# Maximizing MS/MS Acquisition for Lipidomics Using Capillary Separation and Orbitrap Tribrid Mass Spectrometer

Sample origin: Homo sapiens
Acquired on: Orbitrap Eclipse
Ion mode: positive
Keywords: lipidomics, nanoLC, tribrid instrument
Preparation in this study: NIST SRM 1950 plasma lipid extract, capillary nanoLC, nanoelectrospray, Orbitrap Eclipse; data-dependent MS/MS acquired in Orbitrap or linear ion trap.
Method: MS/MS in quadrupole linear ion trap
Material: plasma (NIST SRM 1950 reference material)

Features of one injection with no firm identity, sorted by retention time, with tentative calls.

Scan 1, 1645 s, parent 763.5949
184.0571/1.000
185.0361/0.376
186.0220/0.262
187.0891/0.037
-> Best ion formula, uncertain: C41H84N2O8P+.

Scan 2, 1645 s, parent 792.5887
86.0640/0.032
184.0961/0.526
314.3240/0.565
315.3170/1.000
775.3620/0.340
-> Best ion formula, uncertain: C46H83NO7P+. Likely class: Glycerophospholipids. A better scan would help confirm this.
Peak formulas, by exact mass: 184.0961: C9H14NO3+

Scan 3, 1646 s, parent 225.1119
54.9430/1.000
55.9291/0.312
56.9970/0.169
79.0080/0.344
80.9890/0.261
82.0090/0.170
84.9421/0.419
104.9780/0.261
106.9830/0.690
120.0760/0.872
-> Composition C12H17O4+; not identified further. A better scan would help confirm this. Much of the strong signal is not assigned to this ion.

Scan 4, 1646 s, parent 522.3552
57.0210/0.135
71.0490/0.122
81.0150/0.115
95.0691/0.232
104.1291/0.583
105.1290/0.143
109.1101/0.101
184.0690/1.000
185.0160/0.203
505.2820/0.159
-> Best ion formula, uncertain: C26H53NO7P+.

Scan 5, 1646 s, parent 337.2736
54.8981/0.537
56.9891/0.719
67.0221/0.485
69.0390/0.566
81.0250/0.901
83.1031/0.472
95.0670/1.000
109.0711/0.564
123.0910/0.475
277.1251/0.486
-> No confident formula. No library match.

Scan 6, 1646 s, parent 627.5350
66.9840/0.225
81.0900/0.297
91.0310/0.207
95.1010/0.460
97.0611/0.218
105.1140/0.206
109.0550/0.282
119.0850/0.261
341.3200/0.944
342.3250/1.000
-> Best ion formula, uncertain: C41H71O4+. Much of the strong signal is not assigned to this ion.

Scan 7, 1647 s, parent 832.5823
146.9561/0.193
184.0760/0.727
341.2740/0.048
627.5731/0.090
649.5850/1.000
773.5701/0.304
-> Composition C46H84NNaO8P+; not identified further. A better scan would help confirm this.

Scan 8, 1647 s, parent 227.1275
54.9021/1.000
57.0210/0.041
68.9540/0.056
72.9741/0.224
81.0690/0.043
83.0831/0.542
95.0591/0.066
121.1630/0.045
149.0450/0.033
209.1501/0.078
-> Composition C12H19O4+; not identified further. A better scan would help confirm this. Much of the strong signal is not assigned to this ion.

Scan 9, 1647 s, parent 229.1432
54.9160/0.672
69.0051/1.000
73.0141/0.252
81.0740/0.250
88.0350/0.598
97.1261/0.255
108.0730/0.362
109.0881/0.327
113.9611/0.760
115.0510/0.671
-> No confident formula. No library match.

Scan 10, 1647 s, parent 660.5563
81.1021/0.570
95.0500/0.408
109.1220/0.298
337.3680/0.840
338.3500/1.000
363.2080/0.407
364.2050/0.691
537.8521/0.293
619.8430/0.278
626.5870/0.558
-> Best ion formula, uncertain: C41H74NO5+. Much of the strong signal is not assigned to this ion.

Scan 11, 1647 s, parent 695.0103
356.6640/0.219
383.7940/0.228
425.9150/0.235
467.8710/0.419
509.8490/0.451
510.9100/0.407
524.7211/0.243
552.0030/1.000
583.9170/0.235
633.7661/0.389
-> Likely inorganic or metal-containing ion.

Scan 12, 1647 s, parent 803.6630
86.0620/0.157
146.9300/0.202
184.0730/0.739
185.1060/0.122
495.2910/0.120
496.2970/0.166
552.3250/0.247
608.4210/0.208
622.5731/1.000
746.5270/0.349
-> A weak lead: SM 40:0;O4, C45H93N2O8P, [M+H-H2O]+.
Peak formulas, by exact mass: 184.0730: C5H15NO4P+; 185.1060: C12H13N2+; 622.5731: C39H76NO4+

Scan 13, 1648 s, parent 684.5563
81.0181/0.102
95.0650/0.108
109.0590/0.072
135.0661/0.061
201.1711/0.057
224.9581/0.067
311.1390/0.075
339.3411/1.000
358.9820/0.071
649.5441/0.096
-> Composition C43H74NO5+; not identified further. A better scan would help confirm this. Much of the strong signal is not assigned to this ion.

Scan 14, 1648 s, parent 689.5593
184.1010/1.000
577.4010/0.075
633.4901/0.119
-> Best ion formula, uncertain: C38H78N2O6P+.

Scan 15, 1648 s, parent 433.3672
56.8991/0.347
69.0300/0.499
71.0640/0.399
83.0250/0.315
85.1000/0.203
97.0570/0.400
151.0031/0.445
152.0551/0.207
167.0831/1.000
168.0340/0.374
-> Composition C28H49O3+; not identified further. A better scan would help confirm this. Much of the strong signal is not assigned to this ion.

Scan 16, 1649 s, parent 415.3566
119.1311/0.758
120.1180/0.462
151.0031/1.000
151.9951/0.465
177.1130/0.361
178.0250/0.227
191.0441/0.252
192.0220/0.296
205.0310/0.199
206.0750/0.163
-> Composition C28H47O2+; not identified further. A better scan would help confirm this. Much of the strong signal is not assigned to this ion.

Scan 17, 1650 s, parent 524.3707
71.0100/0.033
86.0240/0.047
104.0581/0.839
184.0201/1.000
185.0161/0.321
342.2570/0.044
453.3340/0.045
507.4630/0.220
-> Composition C26H55NO7P+; not identified further. A better scan would help confirm this. Much of the strong signal is not assigned to this ion.

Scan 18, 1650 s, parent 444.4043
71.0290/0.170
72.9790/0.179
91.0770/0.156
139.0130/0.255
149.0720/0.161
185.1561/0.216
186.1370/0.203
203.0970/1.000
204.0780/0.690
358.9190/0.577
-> Best ion formula, uncertain: C26H54NO4+. A better scan would help confirm this. Much of the strong signal is not assigned to this ion.

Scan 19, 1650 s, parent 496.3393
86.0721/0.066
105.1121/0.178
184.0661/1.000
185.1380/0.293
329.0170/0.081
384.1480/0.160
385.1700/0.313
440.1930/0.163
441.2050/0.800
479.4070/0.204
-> Composition C24H51NO7P+; not identified further. A better scan would help confirm this. Much of the strong signal is not assigned to this ion.

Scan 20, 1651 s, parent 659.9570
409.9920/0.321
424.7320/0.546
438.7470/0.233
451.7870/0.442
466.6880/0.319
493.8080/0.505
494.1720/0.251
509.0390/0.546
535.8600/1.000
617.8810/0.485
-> Likely inorganic or metal-containing ion.

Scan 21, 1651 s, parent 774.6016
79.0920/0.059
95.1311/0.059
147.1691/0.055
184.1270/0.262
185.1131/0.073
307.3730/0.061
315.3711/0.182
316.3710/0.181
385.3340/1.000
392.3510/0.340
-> Best ion formula, uncertain: C43H85NO8P+.
Peak formulas, by exact mass: 385.3340: C26H43NO+•; 392.3510: C25H46NO2+

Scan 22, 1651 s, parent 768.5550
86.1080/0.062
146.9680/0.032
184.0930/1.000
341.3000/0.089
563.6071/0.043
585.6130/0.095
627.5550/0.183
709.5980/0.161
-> Best ion formula, uncertain: C43H79NO8P+.

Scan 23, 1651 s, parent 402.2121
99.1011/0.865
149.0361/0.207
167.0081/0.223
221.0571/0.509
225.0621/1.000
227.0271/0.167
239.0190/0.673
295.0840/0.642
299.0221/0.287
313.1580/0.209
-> Likely siloxane background ion. A better scan would help confirm this.

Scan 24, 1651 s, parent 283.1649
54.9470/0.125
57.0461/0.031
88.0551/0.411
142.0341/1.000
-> Best ion formula, uncertain: C14H23N2O4+. A better scan would help confirm this. Much of the strong signal is not assigned to this ion.

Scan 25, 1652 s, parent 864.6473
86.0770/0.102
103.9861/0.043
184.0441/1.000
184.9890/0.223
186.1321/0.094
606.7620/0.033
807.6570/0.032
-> Best ion formula, uncertain: C50H91NO8P+.

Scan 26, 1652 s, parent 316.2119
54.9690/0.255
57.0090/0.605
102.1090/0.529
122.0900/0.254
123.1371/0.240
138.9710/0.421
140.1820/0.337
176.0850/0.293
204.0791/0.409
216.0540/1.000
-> Best ion formula, uncertain: C16H30NO5+. Much of the strong signal is not assigned to this ion.

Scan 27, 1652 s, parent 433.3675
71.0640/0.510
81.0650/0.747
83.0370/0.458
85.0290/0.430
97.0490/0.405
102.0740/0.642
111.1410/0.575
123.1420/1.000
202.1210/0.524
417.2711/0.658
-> Composition C28H49O3+; not identified further. A better scan would help confirm this. Much of the strong signal is not assigned to this ion.

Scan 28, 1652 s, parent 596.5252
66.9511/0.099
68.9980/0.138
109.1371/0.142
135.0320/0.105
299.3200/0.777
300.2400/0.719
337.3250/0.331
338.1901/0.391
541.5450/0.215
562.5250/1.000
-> Best ion formula, uncertain: C36H70NO5+. A better scan would help confirm this. Much of the strong signal is not assigned to this ion.

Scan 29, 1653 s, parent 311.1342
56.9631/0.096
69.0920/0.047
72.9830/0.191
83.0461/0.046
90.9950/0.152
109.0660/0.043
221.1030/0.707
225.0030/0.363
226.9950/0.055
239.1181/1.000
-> Likely siloxane background ion. A better scan would help confirm this.

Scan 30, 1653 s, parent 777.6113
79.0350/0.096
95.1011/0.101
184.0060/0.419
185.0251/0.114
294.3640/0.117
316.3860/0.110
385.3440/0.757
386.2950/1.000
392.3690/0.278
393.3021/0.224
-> Probably PE 37:1, C42H82NO8P, as [M+NH4]+.
Peak formulas, by exact mass: 385.3440: C27H45O+
